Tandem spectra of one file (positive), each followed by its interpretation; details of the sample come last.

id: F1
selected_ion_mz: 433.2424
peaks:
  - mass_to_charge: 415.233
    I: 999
    label: "C22H31N4O4+ (H2O lost)"
  - mass_to_charge: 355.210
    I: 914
    label: "C17H29N3O5+•"
  - mass_to_charge: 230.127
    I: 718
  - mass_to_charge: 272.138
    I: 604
    label: "C15H18N3O2+"
  - mass_to_charge: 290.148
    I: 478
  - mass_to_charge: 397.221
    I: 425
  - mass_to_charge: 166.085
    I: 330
    label: "C9H12NO2+"
  - mass_to_charge: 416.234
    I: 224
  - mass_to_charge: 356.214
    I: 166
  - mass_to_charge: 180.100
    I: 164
    label: "C8H12N4O+•"
  - mass_to_charge: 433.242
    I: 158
    label: "C22H33N4O5+ precursor"
  - mass_to_charge: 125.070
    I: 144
    label: "C6H9N2O+"
  - mass_to_charge: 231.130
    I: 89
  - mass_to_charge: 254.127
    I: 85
    label: "C15H16N3O+"
  - mass_to_charge: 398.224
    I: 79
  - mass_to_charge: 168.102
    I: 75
    label: "C9H14NO2+"
  - mass_to_charge: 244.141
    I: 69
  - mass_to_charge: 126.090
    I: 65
    label: "C7H12NO+"
  - mass_to_charge: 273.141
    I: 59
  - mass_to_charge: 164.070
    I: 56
    label: "C9H10NO2+"
  - mass_to_charge: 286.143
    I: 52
    label: "C17H20NO3+"
  - mass_to_charge: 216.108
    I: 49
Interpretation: C22H33N4O5+; most likely C22H32N4O5 as [M+H]+. No structure assigned. (p = 0.80). Retention 4.4 min.

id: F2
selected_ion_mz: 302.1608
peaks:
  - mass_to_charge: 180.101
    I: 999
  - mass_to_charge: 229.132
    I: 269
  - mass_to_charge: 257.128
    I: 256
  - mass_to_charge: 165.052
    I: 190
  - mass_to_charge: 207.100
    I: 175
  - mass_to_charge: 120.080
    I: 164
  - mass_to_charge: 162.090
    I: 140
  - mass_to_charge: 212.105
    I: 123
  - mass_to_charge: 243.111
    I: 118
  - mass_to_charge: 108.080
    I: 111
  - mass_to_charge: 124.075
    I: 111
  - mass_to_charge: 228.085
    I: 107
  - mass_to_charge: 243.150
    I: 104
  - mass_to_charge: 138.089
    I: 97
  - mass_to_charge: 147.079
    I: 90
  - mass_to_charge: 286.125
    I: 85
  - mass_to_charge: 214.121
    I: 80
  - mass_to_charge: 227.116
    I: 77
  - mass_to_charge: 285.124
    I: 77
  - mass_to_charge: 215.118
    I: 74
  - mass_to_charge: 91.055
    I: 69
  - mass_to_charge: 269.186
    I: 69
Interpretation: Fragments with one fitting formula: 124.075 C7H10NO+, 120.080 C8H10N+, 91.055 C7H7+. Retention 4.9 min.

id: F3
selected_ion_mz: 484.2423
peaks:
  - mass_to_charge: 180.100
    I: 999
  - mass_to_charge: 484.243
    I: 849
    label: "C26H34N3O6+ precursor"
  - mass_to_charge: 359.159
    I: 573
    label: "C19H23N2O5+"
  - mass_to_charge: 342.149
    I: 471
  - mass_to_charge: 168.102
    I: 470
    label: "C9H14NO2+"
  - mass_to_charge: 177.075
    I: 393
    label: "C7H13O5+"
  - mass_to_charge: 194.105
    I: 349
    label: "C10H14N2O2+•"
  - mass_to_charge: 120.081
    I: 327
    label: "C8H10N+"
  - mass_to_charge: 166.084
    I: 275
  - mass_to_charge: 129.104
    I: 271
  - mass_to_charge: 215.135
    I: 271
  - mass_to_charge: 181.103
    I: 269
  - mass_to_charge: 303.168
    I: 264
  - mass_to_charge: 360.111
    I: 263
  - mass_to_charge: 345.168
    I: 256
    label: "C20H25O5+"
  - mass_to_charge: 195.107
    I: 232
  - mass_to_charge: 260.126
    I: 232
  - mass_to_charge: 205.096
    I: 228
    label: "C11H13N2O2+"
  - mass_to_charge: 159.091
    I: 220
    label: "C10H11N2+"
  - mass_to_charge: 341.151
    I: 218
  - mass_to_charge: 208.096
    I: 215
    label: "C11H14NO3+"
  - mass_to_charge: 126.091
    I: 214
    label: "C7H12NO+"
Interpretation: Tentative composition C26H34N3O6+. A better scan would help confirm this. (p = 0.88). Retention 4.6 min.

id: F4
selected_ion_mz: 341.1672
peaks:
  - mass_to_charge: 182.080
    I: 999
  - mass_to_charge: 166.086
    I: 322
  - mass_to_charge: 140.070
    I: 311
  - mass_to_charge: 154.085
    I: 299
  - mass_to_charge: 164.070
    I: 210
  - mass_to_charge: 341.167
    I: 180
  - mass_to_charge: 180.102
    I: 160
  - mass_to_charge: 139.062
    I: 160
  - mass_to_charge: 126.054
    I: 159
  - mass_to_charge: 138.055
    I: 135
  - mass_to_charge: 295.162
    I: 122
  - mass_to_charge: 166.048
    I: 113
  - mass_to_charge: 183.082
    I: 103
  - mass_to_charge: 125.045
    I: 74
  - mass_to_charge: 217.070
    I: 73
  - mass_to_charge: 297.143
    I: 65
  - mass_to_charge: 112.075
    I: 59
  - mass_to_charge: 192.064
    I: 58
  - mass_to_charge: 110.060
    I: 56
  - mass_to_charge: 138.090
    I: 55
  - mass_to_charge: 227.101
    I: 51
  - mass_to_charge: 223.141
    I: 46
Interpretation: Mass differences fit CH2O2 to 295.162. Fragments with one fitting formula: 154.085 C8H12NO2+, 140.070 C7H10NO2+, 138.055 C7H8NO2+, 112.075 C6H10NO+, 110.060 C6H8NO+. Retention 4.8 min.

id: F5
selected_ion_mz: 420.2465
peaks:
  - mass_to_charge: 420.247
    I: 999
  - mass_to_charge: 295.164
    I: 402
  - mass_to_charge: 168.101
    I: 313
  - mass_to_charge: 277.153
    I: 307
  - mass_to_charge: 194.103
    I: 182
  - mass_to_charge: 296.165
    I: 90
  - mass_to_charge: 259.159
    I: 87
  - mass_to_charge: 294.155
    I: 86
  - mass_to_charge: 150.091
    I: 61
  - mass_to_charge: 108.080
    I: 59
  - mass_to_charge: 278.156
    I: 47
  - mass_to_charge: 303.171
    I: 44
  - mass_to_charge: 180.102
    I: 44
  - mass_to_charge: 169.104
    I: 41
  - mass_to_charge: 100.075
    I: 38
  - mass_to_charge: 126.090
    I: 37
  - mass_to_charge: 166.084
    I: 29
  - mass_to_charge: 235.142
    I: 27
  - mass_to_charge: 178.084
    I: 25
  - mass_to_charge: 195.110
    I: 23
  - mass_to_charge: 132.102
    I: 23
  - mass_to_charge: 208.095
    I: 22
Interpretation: Fragments with one fitting formula: 132.102 C6H14NO2+, 108.080 C7H10N+. Retention 4.4 min.

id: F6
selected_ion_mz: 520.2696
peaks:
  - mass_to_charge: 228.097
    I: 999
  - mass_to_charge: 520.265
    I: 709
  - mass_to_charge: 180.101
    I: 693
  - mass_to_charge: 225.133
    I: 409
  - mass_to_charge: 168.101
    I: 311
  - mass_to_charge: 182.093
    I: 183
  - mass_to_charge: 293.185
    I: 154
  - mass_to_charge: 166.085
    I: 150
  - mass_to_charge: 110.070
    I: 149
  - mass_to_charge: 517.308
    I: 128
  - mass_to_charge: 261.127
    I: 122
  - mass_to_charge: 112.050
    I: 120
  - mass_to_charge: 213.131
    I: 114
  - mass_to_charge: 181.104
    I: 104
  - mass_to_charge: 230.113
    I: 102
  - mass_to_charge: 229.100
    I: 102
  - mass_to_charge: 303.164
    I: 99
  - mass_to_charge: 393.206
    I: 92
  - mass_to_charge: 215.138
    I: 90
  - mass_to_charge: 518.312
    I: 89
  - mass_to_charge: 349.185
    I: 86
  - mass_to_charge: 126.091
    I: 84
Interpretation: Fragments with one fitting formula: 126.091 C7H12NO+. Retention 4.5 min.

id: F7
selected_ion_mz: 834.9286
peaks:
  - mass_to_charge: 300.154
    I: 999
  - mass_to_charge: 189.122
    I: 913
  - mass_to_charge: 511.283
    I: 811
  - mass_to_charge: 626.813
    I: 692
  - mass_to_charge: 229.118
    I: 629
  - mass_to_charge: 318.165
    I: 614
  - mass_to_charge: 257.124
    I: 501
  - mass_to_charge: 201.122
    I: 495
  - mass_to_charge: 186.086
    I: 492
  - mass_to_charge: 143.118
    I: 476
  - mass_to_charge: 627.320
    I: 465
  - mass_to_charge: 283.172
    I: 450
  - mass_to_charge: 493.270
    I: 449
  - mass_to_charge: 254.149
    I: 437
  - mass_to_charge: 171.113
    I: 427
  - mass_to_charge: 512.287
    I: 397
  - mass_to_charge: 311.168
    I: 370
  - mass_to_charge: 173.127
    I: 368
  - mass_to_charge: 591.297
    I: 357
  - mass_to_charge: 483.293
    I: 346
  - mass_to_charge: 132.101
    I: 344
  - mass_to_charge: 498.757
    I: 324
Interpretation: Fragments with one fitting formula: 143.118 C7H15N2O+. Retention 4.3 min.

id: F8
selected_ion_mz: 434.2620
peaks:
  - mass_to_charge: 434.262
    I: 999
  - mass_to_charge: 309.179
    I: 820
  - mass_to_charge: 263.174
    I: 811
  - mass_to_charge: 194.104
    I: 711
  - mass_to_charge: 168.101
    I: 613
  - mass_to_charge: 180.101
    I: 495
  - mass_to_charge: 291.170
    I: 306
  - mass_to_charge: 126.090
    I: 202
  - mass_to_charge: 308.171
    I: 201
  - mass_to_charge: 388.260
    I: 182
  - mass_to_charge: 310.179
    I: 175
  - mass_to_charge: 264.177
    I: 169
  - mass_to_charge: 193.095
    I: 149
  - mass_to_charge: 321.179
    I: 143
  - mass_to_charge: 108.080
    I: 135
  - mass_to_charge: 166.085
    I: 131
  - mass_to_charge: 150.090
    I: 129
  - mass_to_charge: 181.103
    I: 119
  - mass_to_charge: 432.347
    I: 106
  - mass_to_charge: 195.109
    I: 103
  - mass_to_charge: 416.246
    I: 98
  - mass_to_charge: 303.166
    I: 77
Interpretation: Fragments with one fitting formula: 108.080 C7H10N+. Retention 5.0 min.

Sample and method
The study covers: Homo sapiens, Rattus norvegicus
Instrument: maXis
Preparation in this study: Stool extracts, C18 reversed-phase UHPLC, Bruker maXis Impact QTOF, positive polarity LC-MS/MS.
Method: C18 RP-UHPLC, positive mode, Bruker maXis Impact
Material: stool
Dataset: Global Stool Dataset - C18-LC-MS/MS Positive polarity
